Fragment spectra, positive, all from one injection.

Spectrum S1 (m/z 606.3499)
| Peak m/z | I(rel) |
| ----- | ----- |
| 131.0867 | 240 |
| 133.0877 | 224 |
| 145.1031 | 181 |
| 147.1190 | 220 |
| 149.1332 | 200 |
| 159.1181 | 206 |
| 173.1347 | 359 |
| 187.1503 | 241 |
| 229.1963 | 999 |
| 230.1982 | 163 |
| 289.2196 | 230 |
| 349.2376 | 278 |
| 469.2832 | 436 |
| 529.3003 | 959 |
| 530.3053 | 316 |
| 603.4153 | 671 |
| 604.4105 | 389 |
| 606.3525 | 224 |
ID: Fragments with one fitting formula: 149.1332 C11H17+. RT = 315 s

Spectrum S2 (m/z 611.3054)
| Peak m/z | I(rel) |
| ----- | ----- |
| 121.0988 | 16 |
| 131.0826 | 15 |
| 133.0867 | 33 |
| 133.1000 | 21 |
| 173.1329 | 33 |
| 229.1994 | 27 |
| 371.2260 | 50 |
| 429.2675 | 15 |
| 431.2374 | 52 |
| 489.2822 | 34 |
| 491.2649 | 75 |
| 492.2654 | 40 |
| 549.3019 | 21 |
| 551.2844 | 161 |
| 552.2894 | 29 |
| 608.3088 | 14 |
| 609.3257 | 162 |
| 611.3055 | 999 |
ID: Precursor loses C2H4O2 to 551.2844. Fragments with one fitting formula: 173.1329 C13H17+. RT = 316 s

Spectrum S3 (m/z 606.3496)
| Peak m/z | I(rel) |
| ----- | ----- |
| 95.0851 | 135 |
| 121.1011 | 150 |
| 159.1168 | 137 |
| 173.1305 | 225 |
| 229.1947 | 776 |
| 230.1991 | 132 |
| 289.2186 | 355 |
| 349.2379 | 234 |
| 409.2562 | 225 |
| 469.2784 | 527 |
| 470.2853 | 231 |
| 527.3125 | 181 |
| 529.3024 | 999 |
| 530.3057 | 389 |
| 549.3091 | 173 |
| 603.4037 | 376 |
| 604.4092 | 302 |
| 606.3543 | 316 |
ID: Fragments with one fitting formula: 159.1168 C12H15+, 121.1011 C9H13+, 95.0851 C7H11+. RT = 317 s

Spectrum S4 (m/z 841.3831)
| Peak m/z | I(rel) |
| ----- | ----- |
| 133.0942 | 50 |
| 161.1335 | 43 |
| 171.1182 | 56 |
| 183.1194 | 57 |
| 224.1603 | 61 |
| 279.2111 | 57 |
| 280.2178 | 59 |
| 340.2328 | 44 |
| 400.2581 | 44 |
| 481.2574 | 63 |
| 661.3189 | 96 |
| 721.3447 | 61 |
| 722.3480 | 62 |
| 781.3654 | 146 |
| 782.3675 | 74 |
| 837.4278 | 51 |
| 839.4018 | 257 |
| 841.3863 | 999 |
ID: Precursor loses C6H12O6 to 661.3189. RT = 317 s

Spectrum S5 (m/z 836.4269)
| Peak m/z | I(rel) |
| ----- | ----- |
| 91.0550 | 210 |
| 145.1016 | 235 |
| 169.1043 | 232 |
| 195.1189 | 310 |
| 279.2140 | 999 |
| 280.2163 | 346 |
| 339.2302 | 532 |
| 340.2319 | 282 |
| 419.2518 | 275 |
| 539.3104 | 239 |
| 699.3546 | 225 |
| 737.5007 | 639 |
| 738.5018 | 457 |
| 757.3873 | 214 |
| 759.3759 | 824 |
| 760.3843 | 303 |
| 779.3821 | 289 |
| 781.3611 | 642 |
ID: Fragments with one fitting formula: 145.1016 C11H13+, 91.0550 C7H7+. Possible markers: 91.0550 (benzyl or tropylium). RT = 318 s

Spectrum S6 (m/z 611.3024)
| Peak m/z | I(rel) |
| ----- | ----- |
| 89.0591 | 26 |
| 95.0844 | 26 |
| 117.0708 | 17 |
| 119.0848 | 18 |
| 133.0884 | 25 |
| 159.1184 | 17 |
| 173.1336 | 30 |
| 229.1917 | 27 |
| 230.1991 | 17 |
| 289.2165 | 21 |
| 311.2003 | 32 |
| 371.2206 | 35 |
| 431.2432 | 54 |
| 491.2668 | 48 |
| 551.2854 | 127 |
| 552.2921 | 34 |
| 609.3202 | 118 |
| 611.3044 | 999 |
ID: Fragments with one fitting formula: 119.0848 C9H11+, 89.0591 C4H9O2+. Possible markers: 89.0591 (polyethylene glycol unit). RT = 318 s

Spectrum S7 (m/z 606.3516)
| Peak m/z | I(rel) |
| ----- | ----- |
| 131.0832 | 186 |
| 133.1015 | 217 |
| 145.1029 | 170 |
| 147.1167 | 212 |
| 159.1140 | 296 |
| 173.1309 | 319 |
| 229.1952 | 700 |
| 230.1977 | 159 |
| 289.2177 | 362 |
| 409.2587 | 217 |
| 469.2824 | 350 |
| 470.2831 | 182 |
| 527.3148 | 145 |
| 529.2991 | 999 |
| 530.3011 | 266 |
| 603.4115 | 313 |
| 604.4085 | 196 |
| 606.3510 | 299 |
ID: Ion formula probably C30H48N5O8+. This spectrum alone may not be enough to confirm it. Estimated probability 0.58. RT = 318 s.
Peak assignments: 147.1167 C11H15+; 229.1952 C17H25+; 470.2831 C23H40N3O7+; 529.2991 C28H41N4O6+; 606.3510 C30H48N5O8+ precursor

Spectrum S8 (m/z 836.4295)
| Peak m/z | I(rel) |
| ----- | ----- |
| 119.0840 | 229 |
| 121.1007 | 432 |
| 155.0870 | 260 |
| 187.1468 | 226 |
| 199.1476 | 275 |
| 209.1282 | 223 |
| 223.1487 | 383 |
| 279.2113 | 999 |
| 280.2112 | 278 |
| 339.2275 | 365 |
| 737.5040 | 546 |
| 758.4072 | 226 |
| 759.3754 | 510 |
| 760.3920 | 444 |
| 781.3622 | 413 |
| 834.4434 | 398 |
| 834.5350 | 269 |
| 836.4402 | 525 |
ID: Fragments with one fitting formula: 121.1007 C9H13+. RT = 318 s

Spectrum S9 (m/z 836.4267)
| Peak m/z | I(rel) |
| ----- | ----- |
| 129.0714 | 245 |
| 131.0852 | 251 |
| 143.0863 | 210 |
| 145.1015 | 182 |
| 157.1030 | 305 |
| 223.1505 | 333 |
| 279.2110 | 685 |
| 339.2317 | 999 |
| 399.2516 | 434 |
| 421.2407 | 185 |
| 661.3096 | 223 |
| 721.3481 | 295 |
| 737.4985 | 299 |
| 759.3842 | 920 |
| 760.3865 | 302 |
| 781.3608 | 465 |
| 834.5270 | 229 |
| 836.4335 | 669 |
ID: Fragments with one fitting formula: 145.1015 C11H13+, 131.0852 C10H11+. RT = 319 s

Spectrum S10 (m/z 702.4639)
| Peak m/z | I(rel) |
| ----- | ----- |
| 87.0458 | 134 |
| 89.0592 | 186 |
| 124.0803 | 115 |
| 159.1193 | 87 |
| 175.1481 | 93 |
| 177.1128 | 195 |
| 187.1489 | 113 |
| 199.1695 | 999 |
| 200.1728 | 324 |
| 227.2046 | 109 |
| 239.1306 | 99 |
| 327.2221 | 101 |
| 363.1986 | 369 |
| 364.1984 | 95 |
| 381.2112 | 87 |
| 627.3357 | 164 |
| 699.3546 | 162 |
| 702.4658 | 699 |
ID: Fragments with one fitting formula: 89.0592 C4H9O2+. Possible markers: 89.0592 (polyethylene glycol unit). RT = 319 s

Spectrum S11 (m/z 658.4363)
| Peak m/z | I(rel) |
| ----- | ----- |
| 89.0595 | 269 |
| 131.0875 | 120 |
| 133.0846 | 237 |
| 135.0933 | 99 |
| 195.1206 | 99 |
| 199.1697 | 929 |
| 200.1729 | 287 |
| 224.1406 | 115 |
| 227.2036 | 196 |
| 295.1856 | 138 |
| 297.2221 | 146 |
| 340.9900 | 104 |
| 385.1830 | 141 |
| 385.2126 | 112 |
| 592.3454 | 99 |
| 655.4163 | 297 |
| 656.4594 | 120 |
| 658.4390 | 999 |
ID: Ion formula probably C31H64NO13+. RT = 320 s

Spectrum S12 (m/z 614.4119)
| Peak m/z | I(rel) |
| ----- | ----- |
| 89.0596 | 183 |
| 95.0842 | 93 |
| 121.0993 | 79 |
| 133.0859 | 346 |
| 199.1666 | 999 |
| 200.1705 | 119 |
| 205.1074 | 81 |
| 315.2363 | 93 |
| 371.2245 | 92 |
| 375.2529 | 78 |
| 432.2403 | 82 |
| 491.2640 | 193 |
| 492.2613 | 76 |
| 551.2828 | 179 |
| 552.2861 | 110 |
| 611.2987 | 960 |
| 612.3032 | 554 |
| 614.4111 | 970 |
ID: Ion formula probably C29H60NO12+. Much of the strong signal is not assigned to this ion. RT = 321 s

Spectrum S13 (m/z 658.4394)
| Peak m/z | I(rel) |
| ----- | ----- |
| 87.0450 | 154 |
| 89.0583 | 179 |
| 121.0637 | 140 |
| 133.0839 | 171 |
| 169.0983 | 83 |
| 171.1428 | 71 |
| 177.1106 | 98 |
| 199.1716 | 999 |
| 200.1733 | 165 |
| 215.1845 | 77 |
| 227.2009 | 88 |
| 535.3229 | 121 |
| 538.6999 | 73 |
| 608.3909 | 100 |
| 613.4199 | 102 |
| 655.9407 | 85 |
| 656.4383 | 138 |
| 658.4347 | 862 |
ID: Ion formula probably C31H64NO13+. This scan alone may not settle the call. RT = 321 s

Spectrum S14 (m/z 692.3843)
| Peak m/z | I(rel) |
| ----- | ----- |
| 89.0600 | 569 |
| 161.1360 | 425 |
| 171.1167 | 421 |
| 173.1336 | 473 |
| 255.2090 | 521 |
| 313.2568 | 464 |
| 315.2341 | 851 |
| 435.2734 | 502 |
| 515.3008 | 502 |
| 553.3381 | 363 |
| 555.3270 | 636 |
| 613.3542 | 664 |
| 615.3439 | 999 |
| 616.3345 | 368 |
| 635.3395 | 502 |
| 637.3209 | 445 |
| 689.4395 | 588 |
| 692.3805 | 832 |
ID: Fragments with one fitting formula: 171.1167 C13H15+, 89.0600 C4H9O2+. Possible markers: 89.0600 (polyethylene glycol unit). RT = 321 s

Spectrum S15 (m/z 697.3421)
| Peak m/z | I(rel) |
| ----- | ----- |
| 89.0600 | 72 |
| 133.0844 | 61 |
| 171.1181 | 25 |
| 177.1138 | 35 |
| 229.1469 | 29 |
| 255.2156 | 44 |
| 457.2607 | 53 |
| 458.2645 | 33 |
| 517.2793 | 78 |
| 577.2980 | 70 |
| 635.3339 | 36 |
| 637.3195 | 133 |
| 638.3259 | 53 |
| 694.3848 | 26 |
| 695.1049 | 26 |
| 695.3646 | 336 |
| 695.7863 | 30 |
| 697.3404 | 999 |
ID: Precursor loses C2H4O2 to 637.3195, C6H12O6 to 517.2793. Fragments with one fitting formula: 89.0600 C4H9O2+. Possible markers: 89.0600 (polyethylene glycol unit). RT = 322 s

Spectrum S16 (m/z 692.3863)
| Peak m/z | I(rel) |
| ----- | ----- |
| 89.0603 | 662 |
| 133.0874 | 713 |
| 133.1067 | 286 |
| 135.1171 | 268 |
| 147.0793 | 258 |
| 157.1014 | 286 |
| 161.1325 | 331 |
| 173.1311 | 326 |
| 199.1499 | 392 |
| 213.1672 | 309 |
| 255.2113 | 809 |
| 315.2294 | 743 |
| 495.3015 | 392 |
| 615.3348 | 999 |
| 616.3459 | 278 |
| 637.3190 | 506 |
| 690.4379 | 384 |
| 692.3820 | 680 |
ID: Fragments with one fitting formula: 161.1325 C12H17+, 157.1014 C12H13+, 135.1171 C10H15+, 89.0603 C4H9O2+. Possible markers: 89.0603 (polyethylene glycol unit). RT = 322 s

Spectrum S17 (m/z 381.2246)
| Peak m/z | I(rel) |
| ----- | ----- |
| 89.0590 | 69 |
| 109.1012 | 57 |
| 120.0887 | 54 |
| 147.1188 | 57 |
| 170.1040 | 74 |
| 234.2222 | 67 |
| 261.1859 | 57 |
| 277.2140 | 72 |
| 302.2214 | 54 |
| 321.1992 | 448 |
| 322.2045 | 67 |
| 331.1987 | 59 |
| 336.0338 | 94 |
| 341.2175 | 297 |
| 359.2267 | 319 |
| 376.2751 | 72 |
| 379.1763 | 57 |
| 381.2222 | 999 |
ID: Fragments with one fitting formula: 109.1012 C8H13+, 89.0590 C4H9O2+. Possible markers: 89.0590 (polyethylene glycol unit). RT = 322 s

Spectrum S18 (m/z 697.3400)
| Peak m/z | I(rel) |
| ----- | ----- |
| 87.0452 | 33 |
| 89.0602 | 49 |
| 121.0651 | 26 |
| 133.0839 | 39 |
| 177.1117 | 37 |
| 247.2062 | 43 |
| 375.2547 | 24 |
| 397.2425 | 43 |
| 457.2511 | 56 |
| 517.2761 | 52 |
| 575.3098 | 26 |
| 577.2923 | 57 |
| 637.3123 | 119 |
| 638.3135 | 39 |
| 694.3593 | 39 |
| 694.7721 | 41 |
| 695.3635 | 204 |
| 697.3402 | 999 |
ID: Precursor loses C6H12O6 to 517.2761. Fragments with one fitting formula: 121.0651 C8H9O+, 89.0602 C4H9O2+. Possible markers: 89.0602 (polyethylene glycol unit). RT = 322 s

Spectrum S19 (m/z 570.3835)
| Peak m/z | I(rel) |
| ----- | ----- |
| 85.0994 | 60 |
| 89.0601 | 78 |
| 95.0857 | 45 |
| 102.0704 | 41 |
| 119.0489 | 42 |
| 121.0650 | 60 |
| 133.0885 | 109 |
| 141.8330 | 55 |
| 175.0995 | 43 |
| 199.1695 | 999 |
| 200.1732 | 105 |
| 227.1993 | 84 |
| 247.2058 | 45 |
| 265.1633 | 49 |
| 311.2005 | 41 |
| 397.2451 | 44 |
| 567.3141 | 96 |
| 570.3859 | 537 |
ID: Fragments with one fitting formula: 121.0650 C8H9O+, 89.0601 C4H9O2+. RT = 323 s

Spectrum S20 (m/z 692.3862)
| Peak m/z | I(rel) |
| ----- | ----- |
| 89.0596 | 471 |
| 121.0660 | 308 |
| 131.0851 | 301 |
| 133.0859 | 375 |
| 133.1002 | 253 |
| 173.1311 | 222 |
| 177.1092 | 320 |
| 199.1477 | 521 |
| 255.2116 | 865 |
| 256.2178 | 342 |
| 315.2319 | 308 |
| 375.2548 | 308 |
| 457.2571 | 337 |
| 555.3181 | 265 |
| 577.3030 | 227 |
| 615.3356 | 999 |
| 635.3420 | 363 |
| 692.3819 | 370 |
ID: Fragments with one fitting formula: 131.0851 C10H11+, 89.0596 C4H9O2+. Possible markers: 89.0596 (polyethylene glycol unit). RT = 323 s

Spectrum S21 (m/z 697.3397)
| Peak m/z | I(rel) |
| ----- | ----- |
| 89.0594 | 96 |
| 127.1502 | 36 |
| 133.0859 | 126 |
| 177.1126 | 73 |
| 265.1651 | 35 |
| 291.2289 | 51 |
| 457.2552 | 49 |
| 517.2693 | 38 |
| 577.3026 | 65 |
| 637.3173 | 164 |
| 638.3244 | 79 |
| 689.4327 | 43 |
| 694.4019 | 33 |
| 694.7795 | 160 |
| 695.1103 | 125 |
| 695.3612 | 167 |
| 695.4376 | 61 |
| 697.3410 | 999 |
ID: Precursor loses C2H4O2 to 637.3173. Fragments with one fitting formula: 89.0594 C4H9O2+. Possible markers: 89.0594 (polyethylene glycol unit). RT = 323 s

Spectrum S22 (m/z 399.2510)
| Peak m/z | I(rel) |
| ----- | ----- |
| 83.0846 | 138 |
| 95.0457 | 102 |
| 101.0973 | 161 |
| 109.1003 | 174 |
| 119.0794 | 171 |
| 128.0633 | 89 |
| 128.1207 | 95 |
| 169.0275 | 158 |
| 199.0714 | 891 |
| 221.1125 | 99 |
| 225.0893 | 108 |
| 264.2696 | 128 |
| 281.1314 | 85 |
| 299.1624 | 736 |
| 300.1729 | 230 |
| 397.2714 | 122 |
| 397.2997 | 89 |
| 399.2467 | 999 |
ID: Fragments with one fitting formula: 109.1003 C8H13+, 83.0846 C6H11+. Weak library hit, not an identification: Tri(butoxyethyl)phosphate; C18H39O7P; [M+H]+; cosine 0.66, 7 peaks. RT = 323 s

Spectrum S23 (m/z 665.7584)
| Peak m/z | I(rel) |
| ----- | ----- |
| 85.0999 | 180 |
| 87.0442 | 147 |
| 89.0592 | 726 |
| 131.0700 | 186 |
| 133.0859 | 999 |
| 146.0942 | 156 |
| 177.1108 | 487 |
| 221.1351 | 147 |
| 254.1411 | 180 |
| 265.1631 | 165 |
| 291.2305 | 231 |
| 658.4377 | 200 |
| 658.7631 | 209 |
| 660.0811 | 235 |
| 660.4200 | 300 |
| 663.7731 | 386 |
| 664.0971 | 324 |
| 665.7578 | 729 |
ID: Fragments with one fitting formula: 89.0592 C4H9O2+, 87.0442 C4H7O2+. Possible markers: 89.0592 (polyethylene glycol unit). RT = 324 s

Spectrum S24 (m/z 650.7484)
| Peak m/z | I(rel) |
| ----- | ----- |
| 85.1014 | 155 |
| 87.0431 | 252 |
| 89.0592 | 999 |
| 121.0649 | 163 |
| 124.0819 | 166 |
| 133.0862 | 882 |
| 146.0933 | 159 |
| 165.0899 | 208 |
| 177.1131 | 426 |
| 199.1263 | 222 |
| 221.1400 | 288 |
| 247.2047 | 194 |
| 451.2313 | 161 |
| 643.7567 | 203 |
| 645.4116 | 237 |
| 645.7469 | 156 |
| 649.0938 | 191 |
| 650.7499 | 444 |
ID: Fragments with one fitting formula: 121.0649 C8H9O+, 89.0592 C4H9O2+, 87.0431 C4H7O2+, 85.1014 C6H13+. Possible markers: 89.0592 (polyethylene glycol unit). RT = 325 s

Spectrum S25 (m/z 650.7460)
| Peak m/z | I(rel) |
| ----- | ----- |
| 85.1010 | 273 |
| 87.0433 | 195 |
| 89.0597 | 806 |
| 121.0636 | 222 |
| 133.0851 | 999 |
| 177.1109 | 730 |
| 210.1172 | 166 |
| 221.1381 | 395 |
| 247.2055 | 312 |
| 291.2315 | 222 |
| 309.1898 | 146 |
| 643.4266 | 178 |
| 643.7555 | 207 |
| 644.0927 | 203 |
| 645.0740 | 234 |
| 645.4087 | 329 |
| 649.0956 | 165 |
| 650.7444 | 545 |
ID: Fragments with one fitting formula: 89.0597 C4H9O2+, 87.0433 C4H7O2+, 85.1010 C6H13+. Possible markers: 89.0597 (polyethylene glycol unit). RT = 325 s

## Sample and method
Organism or sample type: Homo sapiens
MS platform: maXis
Study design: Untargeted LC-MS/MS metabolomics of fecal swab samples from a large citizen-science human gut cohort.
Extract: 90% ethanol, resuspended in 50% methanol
Clinical group: unhealthy (not otherwise specified)
Material: feces
Dataset: AmericanGut3K dataset
